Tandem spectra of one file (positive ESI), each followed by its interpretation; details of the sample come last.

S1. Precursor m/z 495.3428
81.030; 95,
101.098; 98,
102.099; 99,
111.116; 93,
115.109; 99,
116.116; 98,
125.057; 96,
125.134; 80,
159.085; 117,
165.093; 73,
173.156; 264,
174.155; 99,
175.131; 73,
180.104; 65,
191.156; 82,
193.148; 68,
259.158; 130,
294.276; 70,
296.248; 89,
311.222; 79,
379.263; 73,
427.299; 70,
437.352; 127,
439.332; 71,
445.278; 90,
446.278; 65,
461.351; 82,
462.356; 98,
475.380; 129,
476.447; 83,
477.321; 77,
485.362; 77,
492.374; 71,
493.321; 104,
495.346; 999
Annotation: Tentative composition C30H48NaO4+. This ion alone may not settle the call. Elutes at 489 s.

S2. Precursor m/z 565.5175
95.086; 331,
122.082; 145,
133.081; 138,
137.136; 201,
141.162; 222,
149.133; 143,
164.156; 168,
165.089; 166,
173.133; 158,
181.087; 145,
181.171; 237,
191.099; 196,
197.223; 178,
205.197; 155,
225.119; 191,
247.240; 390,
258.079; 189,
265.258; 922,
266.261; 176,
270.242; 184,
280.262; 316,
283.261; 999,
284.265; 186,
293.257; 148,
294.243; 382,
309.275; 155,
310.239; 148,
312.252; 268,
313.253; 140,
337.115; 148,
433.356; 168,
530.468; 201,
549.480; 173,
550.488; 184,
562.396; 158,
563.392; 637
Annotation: Tentative composition C36H69O4+. Some main peaks are unassigned, so the spectrum may be mixed. Elutes at 470 s.

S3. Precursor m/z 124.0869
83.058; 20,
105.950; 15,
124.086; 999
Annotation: Composition C6H10N3+; not identified further. A better scan would help confirm this. Elutes at 486 s.

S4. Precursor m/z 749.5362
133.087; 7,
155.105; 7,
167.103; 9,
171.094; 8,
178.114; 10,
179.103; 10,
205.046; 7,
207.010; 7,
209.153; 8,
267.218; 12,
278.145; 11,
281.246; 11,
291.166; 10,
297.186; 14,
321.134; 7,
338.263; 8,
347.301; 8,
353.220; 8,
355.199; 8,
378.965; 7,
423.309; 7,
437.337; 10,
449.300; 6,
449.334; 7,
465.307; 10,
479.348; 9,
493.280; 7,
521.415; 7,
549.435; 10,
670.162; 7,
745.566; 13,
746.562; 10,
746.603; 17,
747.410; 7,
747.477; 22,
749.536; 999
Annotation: Composition C38H78NaO12+; not identified further. This ion alone may not settle the call. Elutes at 474 s.

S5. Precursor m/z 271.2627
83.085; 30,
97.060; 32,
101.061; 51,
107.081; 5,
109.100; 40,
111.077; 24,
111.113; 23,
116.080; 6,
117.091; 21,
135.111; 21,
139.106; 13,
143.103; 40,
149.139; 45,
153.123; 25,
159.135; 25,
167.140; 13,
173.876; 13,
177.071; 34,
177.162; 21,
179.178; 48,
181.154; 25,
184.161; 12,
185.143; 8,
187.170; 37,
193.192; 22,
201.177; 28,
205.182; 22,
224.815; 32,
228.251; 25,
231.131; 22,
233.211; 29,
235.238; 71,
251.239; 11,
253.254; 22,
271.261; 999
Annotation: Composition C17H35O2+; not identified further. Elutes at 471 s.

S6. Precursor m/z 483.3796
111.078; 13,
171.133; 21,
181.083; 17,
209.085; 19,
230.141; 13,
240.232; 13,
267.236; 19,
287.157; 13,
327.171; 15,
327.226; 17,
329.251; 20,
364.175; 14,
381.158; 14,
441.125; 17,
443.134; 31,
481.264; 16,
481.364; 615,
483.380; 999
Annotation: Tentative composition C30H52NaO3+. Elutes at 471 s.

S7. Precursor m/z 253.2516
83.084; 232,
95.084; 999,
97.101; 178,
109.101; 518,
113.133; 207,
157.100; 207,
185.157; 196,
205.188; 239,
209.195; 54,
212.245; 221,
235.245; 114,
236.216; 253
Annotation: C17H33O+; most likely C17H32O as [M+H]+. No structure assigned. Some main peaks are unassigned, so the spectrum may be mixed. Elutes at 477 s.

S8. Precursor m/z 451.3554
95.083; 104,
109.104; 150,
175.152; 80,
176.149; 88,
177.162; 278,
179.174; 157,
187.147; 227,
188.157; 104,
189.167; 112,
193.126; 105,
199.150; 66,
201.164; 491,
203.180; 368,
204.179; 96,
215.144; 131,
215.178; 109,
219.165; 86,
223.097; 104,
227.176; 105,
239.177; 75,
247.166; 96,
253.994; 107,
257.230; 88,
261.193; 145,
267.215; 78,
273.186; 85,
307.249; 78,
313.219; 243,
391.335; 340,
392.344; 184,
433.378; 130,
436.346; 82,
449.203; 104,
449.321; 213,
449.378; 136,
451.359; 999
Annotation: Tentative composition C31H47O2+. Elutes at 485 s.

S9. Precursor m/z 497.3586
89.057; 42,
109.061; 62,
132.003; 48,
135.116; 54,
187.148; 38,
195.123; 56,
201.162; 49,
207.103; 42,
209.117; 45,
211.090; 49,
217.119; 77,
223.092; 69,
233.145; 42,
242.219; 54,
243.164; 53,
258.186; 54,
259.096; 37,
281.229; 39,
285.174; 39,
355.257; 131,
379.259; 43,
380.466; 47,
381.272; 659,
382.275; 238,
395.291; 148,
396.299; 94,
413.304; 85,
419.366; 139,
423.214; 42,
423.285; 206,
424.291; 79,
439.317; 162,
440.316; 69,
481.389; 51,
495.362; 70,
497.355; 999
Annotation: C30H50NaO4+; most likely C30H50O4 as [M+Na]+. No structure assigned. A better scan would help confirm this. (p = 0.88). Elutes at 474 s.
Annotated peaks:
  497.355: precursor
  423.285: C26H40NaO3+ loss of C4H10O
  379.259: C24H36NaO2+ loss of C6H14O2
  355.257: C22H36NaO2+ loss of C8H14O2
  223.092: C10H16NaO4+
  217.119: C12H18NaO2+
  209.117: C12H17O3+
  187.148: C14H19+
  135.116: C10H15+
  109.061: C5H10NaO+

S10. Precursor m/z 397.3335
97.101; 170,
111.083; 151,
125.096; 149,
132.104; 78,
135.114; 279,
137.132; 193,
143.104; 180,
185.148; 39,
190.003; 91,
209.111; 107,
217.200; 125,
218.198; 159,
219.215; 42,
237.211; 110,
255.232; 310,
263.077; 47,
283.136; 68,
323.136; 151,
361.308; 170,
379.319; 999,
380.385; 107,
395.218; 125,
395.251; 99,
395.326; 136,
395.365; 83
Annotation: Tentative composition C24H45O4+. A better scan would help confirm this. (p = 0.88). Elutes at 489 s.
Annotated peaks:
  379.319: C24H43O3+ loss of H2O
  361.308: C24H41O2+ loss of 2 H2O
  255.232: C16H31O2+ loss of C8H14O2
  137.132: C10H17+
  125.096: C8H13O+
  97.101: C7H13+

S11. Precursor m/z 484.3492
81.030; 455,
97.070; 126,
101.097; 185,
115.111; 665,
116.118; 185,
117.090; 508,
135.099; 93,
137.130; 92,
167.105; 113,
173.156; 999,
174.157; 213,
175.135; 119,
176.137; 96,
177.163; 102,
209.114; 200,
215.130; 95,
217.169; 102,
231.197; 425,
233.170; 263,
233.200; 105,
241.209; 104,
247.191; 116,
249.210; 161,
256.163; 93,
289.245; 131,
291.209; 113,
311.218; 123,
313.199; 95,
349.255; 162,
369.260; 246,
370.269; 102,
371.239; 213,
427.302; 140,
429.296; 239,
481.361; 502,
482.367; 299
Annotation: Tentative composition C23H50NO9+. A better scan would help confirm this. Some main peaks are unassigned, so the spectrum may be mixed. Elutes at 488 s.

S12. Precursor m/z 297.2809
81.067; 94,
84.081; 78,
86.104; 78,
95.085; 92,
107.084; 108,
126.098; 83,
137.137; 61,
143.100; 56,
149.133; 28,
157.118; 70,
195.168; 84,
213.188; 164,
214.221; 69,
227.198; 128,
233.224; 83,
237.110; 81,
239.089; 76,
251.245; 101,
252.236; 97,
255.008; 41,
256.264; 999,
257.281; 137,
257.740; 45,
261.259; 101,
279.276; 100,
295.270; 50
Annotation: Composition C19H37O2+; not identified further. A better scan would help confirm this. Some main peaks are unassigned, so the spectrum may be mixed. Elutes at 480 s.

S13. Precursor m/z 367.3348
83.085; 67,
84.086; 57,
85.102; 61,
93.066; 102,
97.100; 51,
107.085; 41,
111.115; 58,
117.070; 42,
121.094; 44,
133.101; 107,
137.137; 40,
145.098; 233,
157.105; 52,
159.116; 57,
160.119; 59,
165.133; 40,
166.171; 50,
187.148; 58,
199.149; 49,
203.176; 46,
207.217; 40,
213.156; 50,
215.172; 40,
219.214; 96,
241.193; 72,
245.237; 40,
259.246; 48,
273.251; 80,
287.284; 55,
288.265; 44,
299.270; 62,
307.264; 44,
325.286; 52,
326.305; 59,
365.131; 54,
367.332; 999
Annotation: Composition C27H43+; not identified further. A better scan would help confirm this. Elutes at 478 s.

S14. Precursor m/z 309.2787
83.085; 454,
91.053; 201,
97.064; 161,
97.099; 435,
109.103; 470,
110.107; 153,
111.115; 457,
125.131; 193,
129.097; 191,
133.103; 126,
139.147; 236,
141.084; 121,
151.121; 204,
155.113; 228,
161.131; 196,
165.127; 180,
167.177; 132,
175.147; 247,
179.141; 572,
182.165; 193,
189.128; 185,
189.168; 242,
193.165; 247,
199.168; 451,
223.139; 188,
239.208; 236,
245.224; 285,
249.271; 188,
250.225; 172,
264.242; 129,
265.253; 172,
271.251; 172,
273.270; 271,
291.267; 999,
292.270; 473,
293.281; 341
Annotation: Mass differences fit H2O to 291.267. Small ions: 139.147 C10H19+, 83.085 C6H11+. Elutes at 477 s.

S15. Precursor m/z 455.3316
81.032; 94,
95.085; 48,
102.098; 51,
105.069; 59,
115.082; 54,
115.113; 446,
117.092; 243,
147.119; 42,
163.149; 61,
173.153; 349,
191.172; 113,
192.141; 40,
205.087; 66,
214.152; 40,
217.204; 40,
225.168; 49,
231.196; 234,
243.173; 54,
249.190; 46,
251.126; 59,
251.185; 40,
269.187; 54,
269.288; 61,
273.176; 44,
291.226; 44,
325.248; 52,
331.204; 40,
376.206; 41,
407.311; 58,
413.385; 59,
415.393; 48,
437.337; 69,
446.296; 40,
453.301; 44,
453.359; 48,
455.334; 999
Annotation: Small ions: 117.092 C6H13O2+, 115.113 C7H15O+, 95.085 C7H11+. Elutes at 476 s.

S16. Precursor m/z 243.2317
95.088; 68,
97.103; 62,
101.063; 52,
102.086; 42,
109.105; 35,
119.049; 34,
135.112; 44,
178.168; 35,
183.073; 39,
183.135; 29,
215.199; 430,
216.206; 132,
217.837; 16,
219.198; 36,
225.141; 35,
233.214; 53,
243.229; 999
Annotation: C15H31O2+; most likely C15H30O2 as [M+H]+. No structure assigned. A better scan would help confirm this. (p = 0.83). Elutes at 477 s.
Annotated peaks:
  243.229: precursor
  215.199: C13H27O2+ loss of C2H4
Candidates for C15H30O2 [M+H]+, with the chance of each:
  Methyl tetradecanoate, CCCCCCCCCCCCCC(=O)OC: 0.19
  Ethyl tridecanoate, CCCCCCCCCCCCC(=O)OCC: 0.07
  propionyl dodecanoate, CCCCCCCCCCCC(=O)OCCC: 0.03
  none of these: 0.71

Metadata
Organism: Homo sapiens
Instrument: maXis
Preparation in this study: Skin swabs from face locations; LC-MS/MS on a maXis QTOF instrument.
Treatment: Colgate facial cleanser
Time: day 14, 24 hours after use
Material: facial skin swab
Dataset: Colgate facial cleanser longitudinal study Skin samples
Keywords: Facial cleanser, skin, temporal
MassIVE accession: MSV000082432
